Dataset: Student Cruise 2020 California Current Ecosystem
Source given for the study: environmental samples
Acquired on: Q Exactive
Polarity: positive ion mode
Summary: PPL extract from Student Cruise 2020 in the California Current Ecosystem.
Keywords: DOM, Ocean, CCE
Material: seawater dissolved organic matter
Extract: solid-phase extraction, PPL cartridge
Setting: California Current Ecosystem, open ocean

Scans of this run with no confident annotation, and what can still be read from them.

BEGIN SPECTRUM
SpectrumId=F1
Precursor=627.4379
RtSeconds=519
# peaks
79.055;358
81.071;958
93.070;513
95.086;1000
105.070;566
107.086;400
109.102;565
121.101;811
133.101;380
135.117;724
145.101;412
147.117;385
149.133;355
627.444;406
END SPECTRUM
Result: Low-mass fragments fit 145.101 C11H13+, 135.117 C10H15+, 121.101 C9H13+, 109.102 C8H13+, 105.070 C8H9+, 95.086 C7H11+, 93.070 C7H9+, 81.071 C6H9+. Candidate ion formulas, none certain: C37H59N2O6+ 0.21. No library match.

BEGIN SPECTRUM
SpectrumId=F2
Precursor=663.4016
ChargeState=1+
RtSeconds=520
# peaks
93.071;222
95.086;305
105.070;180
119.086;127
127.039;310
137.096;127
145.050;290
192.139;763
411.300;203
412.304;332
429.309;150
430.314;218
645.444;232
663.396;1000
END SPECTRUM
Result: Low-mass fragments fit 137.096 C9H13O+, 127.039 C6H7O3+, 119.086 C9H11+, 105.070 C8H9+, 95.086 C7H11+, 93.071 C7H9+. No formula scored well. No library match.

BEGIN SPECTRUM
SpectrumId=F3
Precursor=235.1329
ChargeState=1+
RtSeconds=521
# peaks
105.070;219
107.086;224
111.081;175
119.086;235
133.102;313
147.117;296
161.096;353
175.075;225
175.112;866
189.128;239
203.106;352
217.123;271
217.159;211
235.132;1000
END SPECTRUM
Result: Precursor loses H2O to 217.123, CH4O to 203.106, CH2O2 to 189.128, C2H4O2 to 175.112. Low-mass fragments fit 147.117 C11H15+, 119.086 C9H11+, 111.081 C7H11O+, 107.086 C8H11+, 105.070 C8H9+. No formula scored well. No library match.

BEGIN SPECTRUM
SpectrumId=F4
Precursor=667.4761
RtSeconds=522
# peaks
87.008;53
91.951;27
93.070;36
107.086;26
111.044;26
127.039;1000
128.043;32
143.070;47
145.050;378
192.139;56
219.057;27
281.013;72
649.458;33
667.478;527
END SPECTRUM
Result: Low-mass fragments fit 127.039 C6H7O3+, 87.008 C3H3O3+. No formula scored well. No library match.

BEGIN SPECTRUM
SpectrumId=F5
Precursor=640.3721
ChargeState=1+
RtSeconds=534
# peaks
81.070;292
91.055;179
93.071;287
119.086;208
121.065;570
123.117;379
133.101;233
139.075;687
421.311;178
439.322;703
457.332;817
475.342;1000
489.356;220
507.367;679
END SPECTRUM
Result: Low-mass fragments fit 123.117 C9H15+, 121.065 C8H9O+, 119.086 C9H11+, 93.071 C7H9+, 91.055 C7H7+, 81.070 C6H9+. Often a marker: 91.055 (benzyl or tropylium); isomers are possible. No formula scored well. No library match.

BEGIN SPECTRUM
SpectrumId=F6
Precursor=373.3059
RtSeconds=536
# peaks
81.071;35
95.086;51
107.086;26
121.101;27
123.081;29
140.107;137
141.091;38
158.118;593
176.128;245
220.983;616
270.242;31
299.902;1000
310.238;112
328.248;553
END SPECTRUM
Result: Precursor loses C2H7N to 328.248. Low-mass fragments fit 158.118 C8H16NO2+, 140.107 C8H14NO+, 95.086 C7H11+. No formula scored well. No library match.

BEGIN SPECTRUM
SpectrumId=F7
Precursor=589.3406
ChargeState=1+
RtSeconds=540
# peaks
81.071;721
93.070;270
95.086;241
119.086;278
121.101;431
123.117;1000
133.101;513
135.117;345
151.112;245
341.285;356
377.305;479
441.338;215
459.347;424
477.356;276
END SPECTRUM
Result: Low-mass fragments fit 135.117 C10H15+, 123.117 C9H15+, 121.101 C9H13+, 119.086 C9H11+, 95.086 C7H11+, 93.070 C7H9+, 81.071 C6H9+. No formula scored well. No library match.

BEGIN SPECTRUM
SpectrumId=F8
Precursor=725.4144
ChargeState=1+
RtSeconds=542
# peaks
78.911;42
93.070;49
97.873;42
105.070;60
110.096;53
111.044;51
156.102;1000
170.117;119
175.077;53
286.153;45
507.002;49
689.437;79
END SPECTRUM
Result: Low-mass fragments fit 111.044 C6H7O2+, 110.096 C7H12N+, 105.070 C8H9+. No formula scored well. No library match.

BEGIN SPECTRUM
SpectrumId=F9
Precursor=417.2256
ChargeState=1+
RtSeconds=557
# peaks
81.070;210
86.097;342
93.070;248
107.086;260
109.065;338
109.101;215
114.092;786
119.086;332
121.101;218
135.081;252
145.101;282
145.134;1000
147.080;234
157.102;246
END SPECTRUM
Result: Low-mass fragments fit 145.134 C7H17N2O+, 145.101 C11H13+, 135.081 C9H11O+, 119.086 C9H11+, 114.092 C6H12NO+, 109.065 C7H9O+, 107.086 C8H11+, 86.097 C5H12N+. Often a marker: 86.097 (leucine or isoleucine immonium); isomers are possible. No formula scored well. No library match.

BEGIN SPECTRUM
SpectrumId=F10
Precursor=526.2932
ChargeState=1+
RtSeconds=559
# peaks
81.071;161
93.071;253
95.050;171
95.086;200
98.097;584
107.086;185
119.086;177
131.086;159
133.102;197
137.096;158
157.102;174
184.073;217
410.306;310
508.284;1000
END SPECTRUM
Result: Precursor loses H2O to 508.284. Low-mass fragments fit 157.102 C12H13+, 119.086 C9H11+, 107.086 C8H11+, 98.097 C6H12N+, 95.086 C7H11+, 95.050 C6H7O+, 93.071 C7H9+, 81.071 C6H9+. Candidate ion formulas, none certain: C27H45NO7P+ 0.88. The first would be C27H44NO7P as [M+H]+. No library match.

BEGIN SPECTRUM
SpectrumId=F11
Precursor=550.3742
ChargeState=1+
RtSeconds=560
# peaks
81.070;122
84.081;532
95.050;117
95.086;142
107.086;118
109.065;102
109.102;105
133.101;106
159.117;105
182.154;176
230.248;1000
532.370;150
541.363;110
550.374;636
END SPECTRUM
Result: Best ion formula, uncertain: C31H52NO7+.

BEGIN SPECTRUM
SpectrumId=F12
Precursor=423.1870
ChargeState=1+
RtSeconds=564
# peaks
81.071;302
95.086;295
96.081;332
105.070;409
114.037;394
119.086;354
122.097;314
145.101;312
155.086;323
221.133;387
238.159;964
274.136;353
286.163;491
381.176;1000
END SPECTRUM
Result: Low-mass fragments fit 155.086 C12H11+, 145.101 C11H13+, 122.097 C8H12N+, 119.086 C9H11+, 105.070 C8H9+, 96.081 C6H10N+, 95.086 C7H11+, 81.071 C6H9+. No formula scored well. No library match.

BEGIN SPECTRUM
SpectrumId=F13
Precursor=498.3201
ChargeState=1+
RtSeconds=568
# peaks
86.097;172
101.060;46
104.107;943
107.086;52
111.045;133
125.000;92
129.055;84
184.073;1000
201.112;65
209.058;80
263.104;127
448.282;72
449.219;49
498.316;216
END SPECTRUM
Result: Tentatively the lipid LPC 15:0;O (C23H48NO8P, [M+H]+).

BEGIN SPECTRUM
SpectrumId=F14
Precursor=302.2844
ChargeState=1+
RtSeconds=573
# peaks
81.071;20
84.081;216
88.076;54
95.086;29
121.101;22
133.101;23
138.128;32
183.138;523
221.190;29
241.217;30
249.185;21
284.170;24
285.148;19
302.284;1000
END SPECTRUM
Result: Low-mass fragments fit 138.128 C9H16N+, 95.086 C7H11+, 88.076 C4H10NO+, 84.081 C5H10N+. Often a marker: 84.081 (lysine or pipecolate immonium); isomers are possible. No formula scored well. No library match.

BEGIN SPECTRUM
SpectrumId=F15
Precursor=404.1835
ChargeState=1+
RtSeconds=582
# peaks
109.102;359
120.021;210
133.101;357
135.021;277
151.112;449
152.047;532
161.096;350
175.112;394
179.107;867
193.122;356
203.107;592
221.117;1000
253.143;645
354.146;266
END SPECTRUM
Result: Low-mass fragments fit 109.102 C8H13+. No formula scored well. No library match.

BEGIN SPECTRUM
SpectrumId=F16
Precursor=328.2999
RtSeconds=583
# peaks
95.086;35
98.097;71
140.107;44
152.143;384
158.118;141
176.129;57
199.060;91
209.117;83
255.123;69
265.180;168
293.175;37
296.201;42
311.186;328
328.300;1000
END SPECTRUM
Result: Low-mass fragments fit 152.143 C10H18N+, 98.097 C6H12N+, 95.086 C7H11+. No formula scored well. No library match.

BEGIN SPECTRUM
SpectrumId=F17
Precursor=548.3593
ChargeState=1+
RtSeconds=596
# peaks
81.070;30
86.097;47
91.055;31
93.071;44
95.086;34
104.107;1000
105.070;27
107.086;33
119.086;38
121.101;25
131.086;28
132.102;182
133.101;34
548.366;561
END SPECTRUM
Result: Low-mass fragments fit 132.102 C6H14NO2+, 104.107 C5H14NO+. Often a marker: 104.107 (choline); isomers are possible. Candidate ion formulas, none certain: C31H50NO7+ 0.56. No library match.

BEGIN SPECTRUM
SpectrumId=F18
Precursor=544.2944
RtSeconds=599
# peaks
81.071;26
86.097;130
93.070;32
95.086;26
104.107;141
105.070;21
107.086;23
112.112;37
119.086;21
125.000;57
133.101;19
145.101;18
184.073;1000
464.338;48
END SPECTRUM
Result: Low-mass fragments fit 104.107 C5H14NO+, 86.097 C5H12N+. Candidate ion formulas, none certain: C27H46NO8S+ 0.83. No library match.

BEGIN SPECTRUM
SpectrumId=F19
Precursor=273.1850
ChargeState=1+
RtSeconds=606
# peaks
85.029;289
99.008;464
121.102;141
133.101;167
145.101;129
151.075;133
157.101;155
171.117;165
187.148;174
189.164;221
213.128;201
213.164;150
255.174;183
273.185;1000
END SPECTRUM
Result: Precursor loses H2O to 255.174, C2H4O2 to 213.164. The ion is C18H25O2+.

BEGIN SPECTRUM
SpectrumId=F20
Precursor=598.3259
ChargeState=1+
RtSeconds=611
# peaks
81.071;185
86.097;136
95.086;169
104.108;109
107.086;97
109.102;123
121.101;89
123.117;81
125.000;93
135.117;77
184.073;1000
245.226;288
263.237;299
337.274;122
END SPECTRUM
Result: Low-mass fragments fit 123.117 C9H15+, 121.101 C9H13+, 109.102 C8H13+, 107.086 C8H11+, 104.108 C5H14NO+, 95.086 C7H11+, 86.097 C5H12N+, 81.071 C6H9+. No formula scored well. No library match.

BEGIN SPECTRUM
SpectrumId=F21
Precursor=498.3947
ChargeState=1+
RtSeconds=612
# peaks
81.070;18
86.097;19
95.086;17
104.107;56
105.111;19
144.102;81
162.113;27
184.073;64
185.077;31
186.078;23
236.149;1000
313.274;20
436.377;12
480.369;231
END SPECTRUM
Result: Low-mass fragments fit 144.102 C7H14NO2+, 104.107 C5H14NO+. No formula scored well. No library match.

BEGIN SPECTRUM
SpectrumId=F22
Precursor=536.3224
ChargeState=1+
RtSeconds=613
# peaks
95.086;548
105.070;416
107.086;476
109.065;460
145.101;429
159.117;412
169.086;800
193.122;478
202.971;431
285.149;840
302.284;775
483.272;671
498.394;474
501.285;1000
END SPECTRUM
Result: The ion is C29H46NO8+.

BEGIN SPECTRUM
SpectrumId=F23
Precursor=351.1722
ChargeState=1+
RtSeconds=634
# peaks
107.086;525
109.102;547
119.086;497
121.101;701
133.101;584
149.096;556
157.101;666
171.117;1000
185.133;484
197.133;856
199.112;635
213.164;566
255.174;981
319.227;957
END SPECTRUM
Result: Low-mass fragments fit 171.117 C13H15+, 157.101 C12H13+, 149.096 C10H13O+, 121.101 C9H13+, 119.086 C9H11+, 109.102 C8H13+, 107.086 C8H11+. No formula scored well. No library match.

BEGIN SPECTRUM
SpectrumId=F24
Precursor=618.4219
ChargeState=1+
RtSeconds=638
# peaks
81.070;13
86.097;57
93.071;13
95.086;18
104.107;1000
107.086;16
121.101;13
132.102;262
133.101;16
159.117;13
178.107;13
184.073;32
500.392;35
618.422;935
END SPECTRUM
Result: Low-mass fragments fit 132.102 C6H14NO2+, 104.107 C5H14NO+, 86.097 C5H12N+. Often a marker: 104.107 (choline); isomers are possible. Candidate ion formulas, none certain: C32H60NO10+ 0.70. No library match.

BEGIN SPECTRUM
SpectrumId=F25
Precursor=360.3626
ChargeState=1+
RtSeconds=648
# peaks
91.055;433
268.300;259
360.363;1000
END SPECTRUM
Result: Cetalkonium, CCCCCCCCCCCCCCCC[N+](C)(C)Cc1ccccc1 or a close isomer (C25H46N, [M]+). Class: Benzene and substituted derivatives.
Structure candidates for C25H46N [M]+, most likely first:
Cetalkonium, CCCCCCCCCCCCCCCC[N+](C)(C)Cc1ccccc1, p=0.97
other, p=0.03

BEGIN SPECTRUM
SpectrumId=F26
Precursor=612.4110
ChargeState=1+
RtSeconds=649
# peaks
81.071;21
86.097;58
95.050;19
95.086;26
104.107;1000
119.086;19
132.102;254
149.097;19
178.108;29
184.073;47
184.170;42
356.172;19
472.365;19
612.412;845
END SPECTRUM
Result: Low-mass fragments fit 132.102 C6H14NO2+, 104.107 C5H14NO+, 86.097 C5H12N+. Often a marker: 104.107 (choline); isomers are possible. Candidate ion formulas, none certain: C33H58NO9+ 0.76. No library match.

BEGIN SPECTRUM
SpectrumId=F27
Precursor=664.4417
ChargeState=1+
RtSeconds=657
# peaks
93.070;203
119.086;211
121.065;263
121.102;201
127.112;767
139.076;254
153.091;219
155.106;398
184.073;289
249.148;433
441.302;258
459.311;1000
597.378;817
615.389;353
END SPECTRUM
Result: C37H62NO9+; most likely C37H58O9 as [M+NH4]+. No structure assigned.
